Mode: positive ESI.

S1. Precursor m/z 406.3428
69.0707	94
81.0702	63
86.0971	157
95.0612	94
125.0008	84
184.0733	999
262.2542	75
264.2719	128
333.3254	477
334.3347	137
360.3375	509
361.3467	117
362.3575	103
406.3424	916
Precursor loses CH2O2 to 360.3375. By mass alone: 95.0612 C5H7N2+, 86.0971 C5H12N+, 81.0702 C6H9+, 69.0707 C5H9+. RT = 292 s

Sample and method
Source: Homo sapiens
Mass spectrometer: Q Exactive
Preparation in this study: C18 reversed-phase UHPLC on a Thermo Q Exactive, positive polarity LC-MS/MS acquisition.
Material: blood plasma
Method: C18 RP-UHPLC, positive mode, Q Exactive
Project: ONR HumanStudy
MassIVE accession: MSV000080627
